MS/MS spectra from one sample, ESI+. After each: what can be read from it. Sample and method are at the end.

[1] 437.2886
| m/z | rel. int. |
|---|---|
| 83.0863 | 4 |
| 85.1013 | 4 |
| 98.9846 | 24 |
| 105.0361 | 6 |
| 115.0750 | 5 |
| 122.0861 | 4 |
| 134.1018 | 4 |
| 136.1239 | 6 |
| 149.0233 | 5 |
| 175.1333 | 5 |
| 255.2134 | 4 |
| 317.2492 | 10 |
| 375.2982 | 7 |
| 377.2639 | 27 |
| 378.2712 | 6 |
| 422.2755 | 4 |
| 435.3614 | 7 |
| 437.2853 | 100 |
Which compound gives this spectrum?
Best ion formula, uncertain: C23H42NaO6+. This scan alone may not settle the call. RT = 7.3 min

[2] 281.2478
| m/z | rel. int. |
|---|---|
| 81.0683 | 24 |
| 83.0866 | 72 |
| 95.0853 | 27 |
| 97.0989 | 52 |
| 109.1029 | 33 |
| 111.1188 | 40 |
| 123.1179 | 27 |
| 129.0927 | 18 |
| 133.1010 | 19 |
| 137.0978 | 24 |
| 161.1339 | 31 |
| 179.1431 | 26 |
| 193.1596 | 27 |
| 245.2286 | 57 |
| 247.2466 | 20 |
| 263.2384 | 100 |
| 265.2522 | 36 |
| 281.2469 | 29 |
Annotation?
Tentatively the lipid FA 18:2 (C18H32O2, [M+H]+). RT = 7.3 min.
Peak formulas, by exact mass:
  83.0866 C6H11+
  95.0853 C7H11+
  109.1029 C8H13+
  111.1188 C8H15+
  123.1179 C9H15+
  129.0927 C7H13O2+
  133.1010 C10H13+
  137.0978 C9H13O+
  179.1431 C12H19O+
  193.1596 C13H21O+ (loss of C5H12O)
  245.2286 C18H29+ (loss of 2 H2O)
  263.2384 C18H31O+ (loss of H2O)
  281.2469 C18H33O2+ precursor

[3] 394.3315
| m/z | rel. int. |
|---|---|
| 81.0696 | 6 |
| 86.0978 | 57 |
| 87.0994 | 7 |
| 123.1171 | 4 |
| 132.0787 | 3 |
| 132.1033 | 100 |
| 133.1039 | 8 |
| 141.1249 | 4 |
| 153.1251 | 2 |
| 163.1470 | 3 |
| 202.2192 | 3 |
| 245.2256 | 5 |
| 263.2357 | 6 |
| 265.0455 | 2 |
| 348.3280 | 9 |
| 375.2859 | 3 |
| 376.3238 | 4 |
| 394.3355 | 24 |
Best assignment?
Tentatively the lipid FA 18:2 amide of leucine (C24H43NO3, [M+H]+). RT = 7.3 min.
Peak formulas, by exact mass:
  81.0696 C6H9+
  86.0978 C5H12N+
  132.1033 C6H14NO2+
  245.2256 C18H29+
  263.2357 C18H31O+
  348.3280 C23H42NO+ (loss of CH2O2)
  376.3238 C24H42NO2+ (loss of H2O)
  394.3355 C24H44NO3+ precursor

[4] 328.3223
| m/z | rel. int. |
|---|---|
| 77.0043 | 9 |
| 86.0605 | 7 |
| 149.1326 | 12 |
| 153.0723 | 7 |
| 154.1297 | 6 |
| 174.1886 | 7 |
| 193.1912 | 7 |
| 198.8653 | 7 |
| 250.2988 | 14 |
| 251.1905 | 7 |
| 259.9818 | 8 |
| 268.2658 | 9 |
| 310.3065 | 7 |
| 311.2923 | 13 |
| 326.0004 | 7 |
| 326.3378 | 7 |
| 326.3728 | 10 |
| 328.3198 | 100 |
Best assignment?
Best ion formula, uncertain: C20H42NO2+. RT = 7.3 min

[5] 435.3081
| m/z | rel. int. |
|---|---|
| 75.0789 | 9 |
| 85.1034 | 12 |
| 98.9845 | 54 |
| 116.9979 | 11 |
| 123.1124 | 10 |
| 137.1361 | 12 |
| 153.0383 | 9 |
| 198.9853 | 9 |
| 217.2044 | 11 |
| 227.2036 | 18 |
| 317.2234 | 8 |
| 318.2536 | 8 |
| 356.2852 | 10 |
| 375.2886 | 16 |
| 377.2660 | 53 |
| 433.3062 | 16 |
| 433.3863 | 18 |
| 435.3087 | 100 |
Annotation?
Best ion formula, uncertain: C24H44NaO5+. This ion alone may not settle the call. RT = 7.3 min

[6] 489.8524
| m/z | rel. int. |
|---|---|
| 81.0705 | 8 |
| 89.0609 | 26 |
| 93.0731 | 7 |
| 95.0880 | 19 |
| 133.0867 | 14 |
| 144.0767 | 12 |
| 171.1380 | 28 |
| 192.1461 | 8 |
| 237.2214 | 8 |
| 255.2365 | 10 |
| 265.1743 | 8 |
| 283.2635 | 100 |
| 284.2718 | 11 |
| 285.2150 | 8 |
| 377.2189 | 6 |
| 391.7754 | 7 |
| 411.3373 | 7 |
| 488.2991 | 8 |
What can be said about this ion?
Low-mass fragments fit 89.0609 C4H9O2+, 81.0705 C6H9+. Commonly read as 89.0609 (polyethylene glycol unit), though other structures fit. RT = 7.3 min

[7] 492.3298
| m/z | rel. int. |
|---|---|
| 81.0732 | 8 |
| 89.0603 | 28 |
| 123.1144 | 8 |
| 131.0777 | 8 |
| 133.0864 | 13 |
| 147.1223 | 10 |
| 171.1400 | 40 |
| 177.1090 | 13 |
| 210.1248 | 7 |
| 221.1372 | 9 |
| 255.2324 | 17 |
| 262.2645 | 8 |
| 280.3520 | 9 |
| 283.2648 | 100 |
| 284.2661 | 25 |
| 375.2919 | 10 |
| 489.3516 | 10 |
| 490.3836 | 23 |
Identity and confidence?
Best ion formula, uncertain: C28H46NO6+. This scan alone may not settle the call. RT = 7.4 min.
Peak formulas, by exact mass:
  171.1400 C10H19O2+
  255.2324 C16H31O2+
  283.2648 C18H35O2+
  375.2919 C24H39O3+

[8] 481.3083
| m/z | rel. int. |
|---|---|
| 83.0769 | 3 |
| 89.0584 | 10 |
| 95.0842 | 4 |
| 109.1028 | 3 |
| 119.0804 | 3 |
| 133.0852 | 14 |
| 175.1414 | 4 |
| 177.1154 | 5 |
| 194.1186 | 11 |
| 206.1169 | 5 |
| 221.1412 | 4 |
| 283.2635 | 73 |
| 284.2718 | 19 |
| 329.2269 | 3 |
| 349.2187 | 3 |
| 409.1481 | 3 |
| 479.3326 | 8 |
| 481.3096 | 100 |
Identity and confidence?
Best ion formula, uncertain: C29H46KO3+. This ion alone may not settle the call. RT = 7.4 min.
Peak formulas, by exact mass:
  283.2635 C18H35O2+
  481.3096 C29H46KO3+ precursor

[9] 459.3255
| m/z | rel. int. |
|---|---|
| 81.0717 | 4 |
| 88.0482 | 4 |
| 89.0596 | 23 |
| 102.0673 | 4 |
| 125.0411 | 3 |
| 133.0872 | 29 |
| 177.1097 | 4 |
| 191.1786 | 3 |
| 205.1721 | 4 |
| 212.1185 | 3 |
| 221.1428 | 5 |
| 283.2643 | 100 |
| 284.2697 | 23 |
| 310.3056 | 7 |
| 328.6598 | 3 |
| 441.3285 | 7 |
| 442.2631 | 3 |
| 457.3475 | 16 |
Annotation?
Best ion formula, uncertain: C27H43N2O4+. This scan alone may not settle the call. RT = 7.4 min.
Peak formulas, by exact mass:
  283.2643 C18H35O2+

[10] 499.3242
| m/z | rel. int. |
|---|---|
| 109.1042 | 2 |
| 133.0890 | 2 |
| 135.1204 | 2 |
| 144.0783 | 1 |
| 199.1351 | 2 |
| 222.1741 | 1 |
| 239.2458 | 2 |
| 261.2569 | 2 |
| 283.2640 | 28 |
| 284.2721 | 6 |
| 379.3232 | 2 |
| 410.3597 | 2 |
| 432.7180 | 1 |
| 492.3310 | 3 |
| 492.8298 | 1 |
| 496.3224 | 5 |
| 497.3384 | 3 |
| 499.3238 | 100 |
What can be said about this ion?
Best ion formula, uncertain: C29H48NaO3S+. This ion alone may not settle the call. RT = 7.4 min.
Peak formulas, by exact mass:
  199.1351 C11H19O3+
  283.2640 C18H35O2+
  499.3238 C29H48NaO3S+ precursor

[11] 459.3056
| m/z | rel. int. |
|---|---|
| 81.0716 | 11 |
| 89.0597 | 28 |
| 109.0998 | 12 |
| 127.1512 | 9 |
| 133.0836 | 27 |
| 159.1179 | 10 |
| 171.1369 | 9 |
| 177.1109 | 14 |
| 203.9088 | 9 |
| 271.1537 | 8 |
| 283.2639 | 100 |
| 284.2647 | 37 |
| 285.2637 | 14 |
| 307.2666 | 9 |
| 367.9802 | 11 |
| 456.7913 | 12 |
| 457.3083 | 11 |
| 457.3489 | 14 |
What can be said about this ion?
Low-mass fragments fit 159.1179 C12H15+, 89.0597 C4H9O2+, 81.0716 C6H9+. Commonly read as 89.0597 (polyethylene glycol unit), though other structures fit. RT = 7.4 min

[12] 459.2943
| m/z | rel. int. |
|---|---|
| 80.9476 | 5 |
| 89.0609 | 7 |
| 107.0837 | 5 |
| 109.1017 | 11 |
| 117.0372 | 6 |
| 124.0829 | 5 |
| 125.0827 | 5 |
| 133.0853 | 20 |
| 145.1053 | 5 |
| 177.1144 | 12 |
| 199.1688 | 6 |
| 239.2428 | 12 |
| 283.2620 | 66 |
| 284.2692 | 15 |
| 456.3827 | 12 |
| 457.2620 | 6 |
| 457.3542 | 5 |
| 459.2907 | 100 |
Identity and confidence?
Neutral losses: C6H8O6 to 283.2620. Low-mass fragments fit 109.1017 C8H13+, 89.0609 C4H9O2+. RT = 7.4 min

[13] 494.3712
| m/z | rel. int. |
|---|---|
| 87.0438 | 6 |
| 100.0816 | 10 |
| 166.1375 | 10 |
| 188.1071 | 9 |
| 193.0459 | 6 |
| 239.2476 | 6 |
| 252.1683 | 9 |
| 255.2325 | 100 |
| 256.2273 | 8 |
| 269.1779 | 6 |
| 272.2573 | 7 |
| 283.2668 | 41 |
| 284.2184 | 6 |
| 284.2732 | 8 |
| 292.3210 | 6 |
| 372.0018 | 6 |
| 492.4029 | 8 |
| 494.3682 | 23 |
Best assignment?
Best ion formula, uncertain: C29H52NO3S+. This scan alone may not settle the call. RT = 7.4 min.
Peak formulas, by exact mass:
  87.0438 C4H7O2+
  188.1071 C12H14NO+
  255.2325 C16H31O2+
  256.2273 C15H30NO2+
  272.2573 C16H34NO2+
  283.2668 C18H35O2+
  494.3682 C29H52NO3S+ precursor

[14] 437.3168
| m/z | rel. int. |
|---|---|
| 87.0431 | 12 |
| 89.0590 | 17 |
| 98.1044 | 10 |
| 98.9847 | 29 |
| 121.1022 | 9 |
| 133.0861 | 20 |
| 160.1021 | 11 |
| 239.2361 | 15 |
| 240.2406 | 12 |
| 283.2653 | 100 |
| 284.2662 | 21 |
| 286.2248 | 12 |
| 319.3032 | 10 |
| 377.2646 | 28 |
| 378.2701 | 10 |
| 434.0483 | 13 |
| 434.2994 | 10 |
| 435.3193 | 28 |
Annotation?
Low-mass fragments fit 121.1022 C9H13+, 89.0590 C4H9O2+, 87.0431 C4H7O2+. Commonly read as 89.0590 (polyethylene glycol unit), though other structures fit. RT = 7.4 min

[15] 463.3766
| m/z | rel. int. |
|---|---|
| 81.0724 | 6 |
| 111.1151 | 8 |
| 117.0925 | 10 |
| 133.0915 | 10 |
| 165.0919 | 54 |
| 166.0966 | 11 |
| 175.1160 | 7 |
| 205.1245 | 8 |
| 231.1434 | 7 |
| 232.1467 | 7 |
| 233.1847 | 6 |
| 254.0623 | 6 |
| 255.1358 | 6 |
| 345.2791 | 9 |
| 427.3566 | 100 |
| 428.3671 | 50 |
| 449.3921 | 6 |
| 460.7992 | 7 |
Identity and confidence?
Composition C29H51O4+; not identified further. This scan alone may not settle the call. RT = 7.4 min.
Peak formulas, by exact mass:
  117.0925 C6H13O2+
  165.0919 C10H13O2+
  205.1245 C13H17O2+
  345.2791 C23H37O2+
  427.3566 C29H47O2+ (loss of 2 H2O)

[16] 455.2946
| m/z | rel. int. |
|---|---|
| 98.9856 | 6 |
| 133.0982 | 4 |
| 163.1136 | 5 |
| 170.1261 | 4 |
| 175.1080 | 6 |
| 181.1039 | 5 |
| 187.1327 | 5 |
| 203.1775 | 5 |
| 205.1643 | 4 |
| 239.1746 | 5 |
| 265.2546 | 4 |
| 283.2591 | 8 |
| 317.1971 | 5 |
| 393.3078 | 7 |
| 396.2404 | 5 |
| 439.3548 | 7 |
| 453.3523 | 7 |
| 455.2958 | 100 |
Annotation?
Best ion formula, uncertain: C23H44NaO7+. This ion alone may not settle the call. RT = 7.5 min

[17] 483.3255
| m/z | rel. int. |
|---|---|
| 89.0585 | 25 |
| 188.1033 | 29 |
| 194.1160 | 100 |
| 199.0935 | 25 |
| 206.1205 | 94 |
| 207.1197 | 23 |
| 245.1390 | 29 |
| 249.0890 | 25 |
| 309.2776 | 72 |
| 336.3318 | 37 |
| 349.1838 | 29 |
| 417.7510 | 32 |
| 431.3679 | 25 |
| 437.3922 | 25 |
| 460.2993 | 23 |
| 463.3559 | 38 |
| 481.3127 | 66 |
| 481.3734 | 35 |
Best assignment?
Best ion formula, uncertain: C29H48KO3+. This ion alone may not settle the call. RT = 7.5 min

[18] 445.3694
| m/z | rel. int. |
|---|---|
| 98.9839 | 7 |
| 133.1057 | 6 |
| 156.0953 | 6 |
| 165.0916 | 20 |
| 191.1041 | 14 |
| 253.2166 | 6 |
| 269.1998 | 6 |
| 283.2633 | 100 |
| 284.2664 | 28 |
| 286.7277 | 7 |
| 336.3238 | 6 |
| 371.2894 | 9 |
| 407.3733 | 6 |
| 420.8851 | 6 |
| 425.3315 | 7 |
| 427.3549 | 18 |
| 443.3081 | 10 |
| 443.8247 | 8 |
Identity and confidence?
Best ion formula, uncertain: C29H49O3+. RT = 7.5 min.
Peak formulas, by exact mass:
  165.0916 C10H13O2+
  253.2166 C16H29O2+
  283.2633 C18H35O2+

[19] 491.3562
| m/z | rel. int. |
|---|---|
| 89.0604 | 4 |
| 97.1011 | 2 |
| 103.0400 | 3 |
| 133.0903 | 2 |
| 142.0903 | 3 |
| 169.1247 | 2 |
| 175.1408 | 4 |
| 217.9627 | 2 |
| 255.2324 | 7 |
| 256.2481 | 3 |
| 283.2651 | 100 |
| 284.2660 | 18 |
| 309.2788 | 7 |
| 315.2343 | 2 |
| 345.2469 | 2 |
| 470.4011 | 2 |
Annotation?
[M+H]+ of C26H50O8; probably CCCCCCCCCCCCCCCC(=O)OCCOCCOCCOCCOCC(=O)O or a near isomer. Class: Carboxylic acids and derivatives. RT = 7.5 min.
Chance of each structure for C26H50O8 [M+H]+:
  CCCCCCCCCCCCCCCC(=O)OCCOCCOCCOCCOCC(=O)O 75%
  other 25%
Peak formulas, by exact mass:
  255.2324 C16H31O2+
  283.2651 C18H35O2+
  309.2788 C20H37O2+

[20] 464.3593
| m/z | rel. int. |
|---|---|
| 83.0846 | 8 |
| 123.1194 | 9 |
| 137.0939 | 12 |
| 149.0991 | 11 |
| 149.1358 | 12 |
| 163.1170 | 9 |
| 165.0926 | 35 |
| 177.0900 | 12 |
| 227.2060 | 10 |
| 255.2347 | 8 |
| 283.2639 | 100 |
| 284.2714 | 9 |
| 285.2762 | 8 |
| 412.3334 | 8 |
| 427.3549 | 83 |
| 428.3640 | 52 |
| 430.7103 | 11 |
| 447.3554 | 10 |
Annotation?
Best ion formula, uncertain: C24H50NO7+. This scan alone may not settle the call. Much of the strong signal is not assigned to this ion. RT = 7.5 min

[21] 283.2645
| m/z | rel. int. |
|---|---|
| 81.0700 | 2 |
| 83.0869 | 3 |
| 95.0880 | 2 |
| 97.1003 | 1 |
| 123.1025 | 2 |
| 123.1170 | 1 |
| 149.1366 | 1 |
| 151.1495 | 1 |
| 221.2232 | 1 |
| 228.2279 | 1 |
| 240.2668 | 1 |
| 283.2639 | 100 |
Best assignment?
Best ion formula, uncertain: C18H35O2+. Possibly formed in the source. RT = 7.5 min.
Peak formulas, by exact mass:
  81.0700 C6H9+
  83.0869 C6H11+
  97.1003 C7H13+
  123.1170 C9H15+
  151.1495 C11H19+
  283.2639 C18H35O2+ precursor

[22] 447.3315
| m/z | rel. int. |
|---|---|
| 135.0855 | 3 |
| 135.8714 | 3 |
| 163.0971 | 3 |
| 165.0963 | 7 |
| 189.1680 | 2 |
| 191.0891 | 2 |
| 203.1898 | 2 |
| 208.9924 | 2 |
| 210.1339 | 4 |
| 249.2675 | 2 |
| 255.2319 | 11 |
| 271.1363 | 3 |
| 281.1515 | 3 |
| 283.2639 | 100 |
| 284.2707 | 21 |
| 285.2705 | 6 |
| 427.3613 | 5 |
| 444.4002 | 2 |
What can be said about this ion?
Tentatively 2-[2-[2-(2-hexadecanoyloxyethoxy)ethoxy]ethoxy]acetic acid, CCCCCCCCCCCCCCCC(=O)OCCOCCOCCOCC(=O)O or a related isomer (C24H46O7, [M+H]+). RT = 7.5 min.
Chance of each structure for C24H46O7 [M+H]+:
  2-[2-[2-(2-hexadecanoyloxyethoxy)ethoxy]ethoxy]acetic acid, CCCCCCCCCCCCCCCC(=O)OCCOCCOCCOCC(=O)O 66%
  CCCCCCCCCCCCCCCC(=O)OCCOCC(O)C1OCC(O)C1O 7%
  other 27%
Peak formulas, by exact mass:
  255.2319 C16H31O2+
  283.2639 C18H35O2+

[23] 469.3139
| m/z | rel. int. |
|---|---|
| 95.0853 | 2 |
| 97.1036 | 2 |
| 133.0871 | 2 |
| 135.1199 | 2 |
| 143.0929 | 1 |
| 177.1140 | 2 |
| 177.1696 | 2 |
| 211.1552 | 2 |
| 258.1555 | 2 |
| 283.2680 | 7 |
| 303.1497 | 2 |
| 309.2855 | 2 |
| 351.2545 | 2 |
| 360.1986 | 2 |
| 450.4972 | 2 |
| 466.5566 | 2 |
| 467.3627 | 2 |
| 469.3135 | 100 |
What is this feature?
Best ion formula, uncertain: C26H45O7+. This scan alone may not settle the call. RT = 7.5 min

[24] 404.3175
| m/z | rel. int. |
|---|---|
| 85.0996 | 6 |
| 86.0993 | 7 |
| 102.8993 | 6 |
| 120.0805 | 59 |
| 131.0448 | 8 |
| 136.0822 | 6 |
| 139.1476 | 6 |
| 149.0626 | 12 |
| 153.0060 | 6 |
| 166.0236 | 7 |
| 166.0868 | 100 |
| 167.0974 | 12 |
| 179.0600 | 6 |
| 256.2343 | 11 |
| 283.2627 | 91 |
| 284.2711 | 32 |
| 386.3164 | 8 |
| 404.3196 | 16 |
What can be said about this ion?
Tentatively Phe-C16:0, CCCCCCCCCCCCCCCC(=O)NC(Cc1ccccc1)C(=O)O or a related isomer (C25H41NO3, [M+H]+). Class: Carboxylic acids and derivatives. RT = 7.5 min.
Chance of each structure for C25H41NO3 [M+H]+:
  Phe-C16:0, CCCCCCCCCCCCCCCC(=O)NC(Cc1ccccc1)C(=O)O 60%
  other 40%
Peak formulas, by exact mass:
  120.0805 C8H10N+
  139.1476 C10H19+
  166.0868 C9H12NO2+
  283.2627 C18H35O2+
  404.3196 C25H42NO3+ precursor

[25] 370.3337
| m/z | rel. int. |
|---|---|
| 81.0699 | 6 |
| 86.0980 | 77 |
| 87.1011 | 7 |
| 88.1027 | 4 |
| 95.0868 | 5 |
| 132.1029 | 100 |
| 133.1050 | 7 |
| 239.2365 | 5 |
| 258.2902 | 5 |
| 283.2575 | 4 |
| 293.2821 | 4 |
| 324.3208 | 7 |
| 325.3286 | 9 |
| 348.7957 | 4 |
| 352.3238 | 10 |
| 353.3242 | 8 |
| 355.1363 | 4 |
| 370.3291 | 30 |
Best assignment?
Composition C22H44NO3+; not identified further. This scan alone may not settle the call. RT = 7.6 min.
Peak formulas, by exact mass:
  81.0699 C6H9+
  86.0980 C5H12N+
  95.0868 C7H11+
  132.1029 C6H14NO2+
  239.2365 C16H31O+
  352.3238 C22H42NO2+ (loss of H2O)
  370.3291 C22H44NO3+ precursor

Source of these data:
Species: Homo sapiens
Acquired on: maXis
Study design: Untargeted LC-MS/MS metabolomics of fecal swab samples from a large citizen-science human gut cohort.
Clinical group: healthy
Material: feces
Extract: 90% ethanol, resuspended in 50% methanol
Project: AmericanGut3K dataset
Repository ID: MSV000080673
